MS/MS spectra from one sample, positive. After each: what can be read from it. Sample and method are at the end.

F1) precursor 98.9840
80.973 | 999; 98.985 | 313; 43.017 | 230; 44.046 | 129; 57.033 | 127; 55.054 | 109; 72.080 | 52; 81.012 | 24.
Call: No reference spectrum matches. No confident formula. Losses from the precursor: H2O to 80.973. RT = 110.6 min

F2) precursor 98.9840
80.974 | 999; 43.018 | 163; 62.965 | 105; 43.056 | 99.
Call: Tentative composition C2H4KO2+. RT = 111.6 min.
Peak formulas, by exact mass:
  43.018 C2H3O+ loss of HKO
  80.974 C2H2KO+ loss of H2O
Structure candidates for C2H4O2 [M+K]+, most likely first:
  acetate, CC(=O)O, p=0.27
  not listed, p=0.73

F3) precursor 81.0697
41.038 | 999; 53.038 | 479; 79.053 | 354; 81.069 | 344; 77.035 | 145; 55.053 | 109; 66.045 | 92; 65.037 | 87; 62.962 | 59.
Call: Tentative composition C6H9+. RT = 112.6 min.
Peak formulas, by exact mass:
  41.038 C3H5+ loss of C3H4
  53.038 C4H5+ loss of C2H4
  55.053 C4H7+ loss of C2H2
  65.037 C5H5+ loss of CH4
  81.069 precursor

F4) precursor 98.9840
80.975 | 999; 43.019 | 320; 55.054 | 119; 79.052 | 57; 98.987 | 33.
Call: Tentative composition C2H4KO2+. RT = 112.6 min.
Peak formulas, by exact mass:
  43.019 C2H3O+ loss of HKO
  80.975 C2H2KO+ loss of H2O
Structure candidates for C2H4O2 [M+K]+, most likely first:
  acetate, CC(=O)O, p=0.27
  not listed, p=0.73

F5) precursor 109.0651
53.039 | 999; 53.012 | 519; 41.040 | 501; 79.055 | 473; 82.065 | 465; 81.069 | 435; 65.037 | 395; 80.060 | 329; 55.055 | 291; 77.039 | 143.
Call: Likely formula C7H8O ([M+H]+, ion C7H9O+). RT = 114.6 min.
Peak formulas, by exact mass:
  41.040 C3H5+ loss of C4H4O
  53.039 C4H5+ loss of C3H4O
  55.055 C4H7+ loss of C3H2O
  77.039 C6H5+ loss of CH4O
  79.055 C6H7+ loss of CH2O
  81.069 C6H9+ loss of CO

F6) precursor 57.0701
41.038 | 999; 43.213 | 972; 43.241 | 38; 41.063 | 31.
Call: The ion is C4H9+. Possibly formed in the source. RT = 114.6 min.
Peak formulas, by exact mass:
  41.038 C3H5+ loss of CH4

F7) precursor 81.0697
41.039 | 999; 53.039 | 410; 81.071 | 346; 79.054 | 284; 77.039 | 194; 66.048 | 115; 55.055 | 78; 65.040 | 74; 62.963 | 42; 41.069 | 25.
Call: Tentative composition C6H9+. RT = 114.7 min.
Peak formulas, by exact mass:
  41.039 C3H5+ loss of C3H4
  53.039 C4H5+ loss of C2H4
  55.055 C4H7+ loss of C2H2
  65.040 C5H5+ loss of CH4
  81.071 precursor

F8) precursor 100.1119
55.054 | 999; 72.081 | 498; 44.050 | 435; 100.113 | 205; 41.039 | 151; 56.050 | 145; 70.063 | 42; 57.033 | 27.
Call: Likely formula C6H13N ([M+H]+, ion C6H14N+). RT = 114.7 min.
Peak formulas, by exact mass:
  41.039 C3H5+ loss of C3H9N
  44.050 C2H6N+ loss of C4H8
  55.054 C4H7+ loss of C2H7N
  56.050 C3H6N+ loss of C3H8
  72.081 C4H10N+ loss of C2H4
  100.113 precursor

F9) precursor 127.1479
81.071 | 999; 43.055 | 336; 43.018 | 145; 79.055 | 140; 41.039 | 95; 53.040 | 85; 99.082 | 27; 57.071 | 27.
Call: The ion is C9H19+. Some main peaks are unassigned, so the spectrum may be mixed. RT = 118.8 min

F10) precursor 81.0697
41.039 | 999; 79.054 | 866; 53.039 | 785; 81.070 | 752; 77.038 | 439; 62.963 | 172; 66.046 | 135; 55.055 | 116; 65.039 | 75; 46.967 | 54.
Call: Tentative composition C6H9+. RT = 118.8 min.
Peak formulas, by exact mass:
  41.039 C3H5+ loss of C3H4
  53.039 C4H5+ loss of C2H4
  55.055 C4H7+ loss of C2H2
  65.039 C5H5+ loss of CH4
  81.070 precursor

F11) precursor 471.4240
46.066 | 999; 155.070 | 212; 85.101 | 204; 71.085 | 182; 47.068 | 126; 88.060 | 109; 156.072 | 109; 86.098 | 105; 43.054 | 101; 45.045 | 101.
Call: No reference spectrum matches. No confident formula. By mass alone: 86.098 C5H12N+, 85.101 C6H13+, 71.085 C5H11+, 46.066 C2H8N+, 43.054 C3H7+. RT = 118.9 min

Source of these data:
Sample origin: Homo sapiens
Mass spectrometer: 6545 Q-TOF LC/MS
Run details: dose: 10 uL injection; gradient duration: 120 min
Data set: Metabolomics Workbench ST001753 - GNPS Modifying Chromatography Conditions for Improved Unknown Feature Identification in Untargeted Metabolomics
